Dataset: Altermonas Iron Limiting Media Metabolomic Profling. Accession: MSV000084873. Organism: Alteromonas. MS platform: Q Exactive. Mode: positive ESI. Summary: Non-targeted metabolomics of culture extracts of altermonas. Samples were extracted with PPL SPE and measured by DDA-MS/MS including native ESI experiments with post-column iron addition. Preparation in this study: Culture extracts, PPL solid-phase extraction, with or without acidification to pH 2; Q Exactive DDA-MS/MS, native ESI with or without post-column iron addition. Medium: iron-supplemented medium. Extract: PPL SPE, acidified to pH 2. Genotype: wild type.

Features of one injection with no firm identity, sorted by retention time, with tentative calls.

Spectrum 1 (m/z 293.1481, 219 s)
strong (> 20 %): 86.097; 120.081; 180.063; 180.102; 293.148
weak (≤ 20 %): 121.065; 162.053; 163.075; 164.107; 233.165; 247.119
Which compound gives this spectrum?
C13H22N2NaO4+; most likely C13H22N2O4 as [M+Na]+. No structure assigned. Class: Carboxylic acids and derivatives. Another ion of the same compound would help confirm this. (p = 0.87)

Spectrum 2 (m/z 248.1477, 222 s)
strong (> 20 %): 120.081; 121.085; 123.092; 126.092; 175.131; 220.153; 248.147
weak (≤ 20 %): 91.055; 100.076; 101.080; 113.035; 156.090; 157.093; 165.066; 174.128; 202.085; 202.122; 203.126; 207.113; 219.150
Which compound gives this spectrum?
Precursor loses CO to 220.153, CH3NO to 203.126. Low-mass fragments fit 174.128 C12H16N+, 126.092 C7H12NO+, 123.092 C7H11N2+, 120.081 C8H10N+. Commonly read as 120.081 (phenylalanine immonium), though other structures fit. No formula scored well. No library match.

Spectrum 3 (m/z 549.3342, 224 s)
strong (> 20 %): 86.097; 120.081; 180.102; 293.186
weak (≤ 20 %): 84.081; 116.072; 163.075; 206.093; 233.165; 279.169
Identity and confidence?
Low-mass fragments fit 120.081 C8H10N+, 86.097 C5H12N+, 84.081 C5H10N+. Commonly read as 120.081 (phenylalanine immonium), 86.097 (leucine or isoleucine immonium), though other structures fit. Tentative formulas, best first: C33H45N2O5+, score 0.09. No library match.

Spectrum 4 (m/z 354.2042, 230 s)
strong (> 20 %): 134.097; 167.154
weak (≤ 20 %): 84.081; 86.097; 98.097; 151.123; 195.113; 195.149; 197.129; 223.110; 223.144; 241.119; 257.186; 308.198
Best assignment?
Tentative formulas, best first: C17H28N3O5+, score 0.58. Top candidate: [M+H]+ of C17H27N3O5. If C17H28N3O5+: fragments: 223.144 C12H19N2O2+, 195.149 C11H19N2O+, 167.154 C10H19N2+, 134.097 C9H12N+. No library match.

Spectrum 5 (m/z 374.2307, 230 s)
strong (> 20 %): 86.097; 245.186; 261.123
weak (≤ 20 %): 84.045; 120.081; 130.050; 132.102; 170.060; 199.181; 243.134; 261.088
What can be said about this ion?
Fragment formulas: 261.123 C14H17N2O3+, 245.186 C12H25N2O3+, 243.134 C11H19N2O4+, 86.097 C5H12N+. [M+H]+ of C17H31N3O6; a weak lead is CC(C)CC(NC(=O)C(CC(C)C)NC(=O)CCC(N)C(=O)O)C(=O)O or something close to it. Class: Carboxylic acids and derivatives. (p = 0.51).
Structure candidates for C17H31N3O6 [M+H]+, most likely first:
  CC(C)CC(NC(=O)C(CC(C)C)NC(=O)CCC(N)C(=O)O)C(=O)O, p=0.41
  CCCCC(NC(=O)C(CC(C)C)NC(=O)CCC(N)C(=O)O)C(=O)O, p=0.04
  other, p=0.55

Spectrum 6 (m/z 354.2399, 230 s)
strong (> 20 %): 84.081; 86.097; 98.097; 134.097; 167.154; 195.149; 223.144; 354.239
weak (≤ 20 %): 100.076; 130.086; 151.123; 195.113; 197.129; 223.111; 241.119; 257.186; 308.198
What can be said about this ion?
Ion formula probably C18H32N3O4+. A better scan would help confirm this. (p = 0.69)

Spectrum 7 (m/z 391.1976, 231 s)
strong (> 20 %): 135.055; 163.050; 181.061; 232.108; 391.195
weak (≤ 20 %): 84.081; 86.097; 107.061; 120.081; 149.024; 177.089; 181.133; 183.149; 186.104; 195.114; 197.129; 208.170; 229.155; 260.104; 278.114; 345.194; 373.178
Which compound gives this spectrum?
Tentative formulas, best first: C19H27N4O5+, score 0.57. Top candidate: [M+H]+ of C19H26N4O5. If C19H27N4O5+: fragment formulas: 232.108 C12H14N3O2+, 163.050 C8H7N2O2+, 135.055 C7H7N2O+. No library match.

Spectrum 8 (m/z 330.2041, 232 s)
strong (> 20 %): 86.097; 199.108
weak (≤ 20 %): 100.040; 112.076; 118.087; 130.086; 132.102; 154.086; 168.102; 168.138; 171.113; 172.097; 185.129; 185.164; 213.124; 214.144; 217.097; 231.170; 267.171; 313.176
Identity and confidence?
Assigned ions: 313.176 C15H25N2O5+, 213.124 C10H17N2O3+, 199.108 C9H15N2O3+, 171.113 C8H15N2O2+, 100.040 C4H6NO2+, 86.097 C5H12N+. C15H28N3O5+; most likely C15H27N3O5 as [M+H]+. No structure assigned. (p = 0.73)

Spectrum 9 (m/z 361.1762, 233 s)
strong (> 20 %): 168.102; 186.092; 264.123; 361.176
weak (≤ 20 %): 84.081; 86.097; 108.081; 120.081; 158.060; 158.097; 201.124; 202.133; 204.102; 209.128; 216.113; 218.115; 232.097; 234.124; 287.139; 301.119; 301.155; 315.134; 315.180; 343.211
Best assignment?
Tentative formulas, best first: C19H25N2O5+, score 0.55. Top candidate: [M+H]+ of C19H24N2O5. If C19H25N2O5+: fragments: 264.123 C14H18NO4+, 186.092 C12H12NO+, 168.102 C9H14NO2+, 120.081 C8H10N+. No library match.

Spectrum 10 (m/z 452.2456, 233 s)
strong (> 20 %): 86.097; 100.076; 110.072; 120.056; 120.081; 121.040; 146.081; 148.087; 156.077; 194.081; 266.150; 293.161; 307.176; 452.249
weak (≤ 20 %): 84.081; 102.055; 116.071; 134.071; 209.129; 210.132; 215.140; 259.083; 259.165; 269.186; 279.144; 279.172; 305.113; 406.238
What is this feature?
Low-mass fragments fit 146.081 C6H12NO3+, 120.081 C8H10N+, 110.072 C5H8N3+, 100.076 C5H10NO+, 86.097 C5H12N+. Commonly read as 120.081 (phenylalanine immonium), 110.072 (histidine immonium), 86.097 (leucine or isoleucine immonium), though other structures fit. No formula scored well. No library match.

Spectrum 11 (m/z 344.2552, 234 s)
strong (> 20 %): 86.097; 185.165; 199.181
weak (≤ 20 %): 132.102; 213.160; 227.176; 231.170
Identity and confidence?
Main product ions: 213.160 C11H21N2O2+, 199.181 C11H23N2O+, 185.165 C10H21N2O+, 86.097 C5H12N+. [M+H]+ of C17H33N3O4; a weak lead is Val-Leu-Ile, CCC(C)C(NC(=O)C(CC(C)C)NC(=O)C(N)C(C)C)C(=O)O or something close to it. Class: Polypeptides. (p = 0.51)

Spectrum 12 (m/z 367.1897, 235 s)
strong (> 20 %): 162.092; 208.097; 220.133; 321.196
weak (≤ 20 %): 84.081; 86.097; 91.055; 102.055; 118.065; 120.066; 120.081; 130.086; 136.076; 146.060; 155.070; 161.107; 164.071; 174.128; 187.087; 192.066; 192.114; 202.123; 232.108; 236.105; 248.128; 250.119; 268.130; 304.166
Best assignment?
Low-mass fragments fit 136.076 C8H10NO+, 130.086 C6H12NO2+, 91.055 C7H7+, 86.097 C5H12N+, 84.081 C5H10N+. Commonly read as 136.076 (tyrosine immonium), 91.055 (benzyl or tropylium), 86.097 (leucine or isoleucine immonium), though other structures fit. Tentative formulas, best first: C18H28ClN4O2+, score 0.19. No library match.

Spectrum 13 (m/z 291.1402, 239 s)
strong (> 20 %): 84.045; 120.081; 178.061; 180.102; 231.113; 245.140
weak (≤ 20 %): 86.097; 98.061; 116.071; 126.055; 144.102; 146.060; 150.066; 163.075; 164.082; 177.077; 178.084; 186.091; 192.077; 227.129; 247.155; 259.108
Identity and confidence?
Low-mass fragments fit 84.045 C4H6NO+. Commonly read as 84.045 (glutamate or glutamine fragment), though other structures fit. No formula scored well. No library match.

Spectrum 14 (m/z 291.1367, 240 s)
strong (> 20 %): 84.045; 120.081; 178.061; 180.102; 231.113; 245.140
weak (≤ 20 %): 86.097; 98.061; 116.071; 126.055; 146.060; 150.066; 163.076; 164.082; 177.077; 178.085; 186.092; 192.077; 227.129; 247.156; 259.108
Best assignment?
Low-mass fragments fit 126.055 C6H8NO2+, 120.081 C8H10N+, 116.071 C5H10NO2+, 98.061 C5H8NO+, 84.045 C4H6NO+. Commonly read as 120.081 (phenylalanine immonium), 84.045 (glutamate or glutamine fragment), though other structures fit. No formula scored well. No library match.

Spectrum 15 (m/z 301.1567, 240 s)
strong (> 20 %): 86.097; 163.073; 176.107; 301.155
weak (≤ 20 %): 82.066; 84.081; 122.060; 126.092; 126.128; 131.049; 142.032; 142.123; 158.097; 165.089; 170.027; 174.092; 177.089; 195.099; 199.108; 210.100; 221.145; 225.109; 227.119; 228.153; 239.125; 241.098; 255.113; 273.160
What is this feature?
Assigned ions: 227.119 C14H15N2O+, 176.107 C11H14NO+, 142.123 C8H16NO+, 86.097 C5H12N+, 84.081 C5H10N+, 82.066 C5H8N+. Ion formula probably C17H21N2O3+. (p = 0.80)
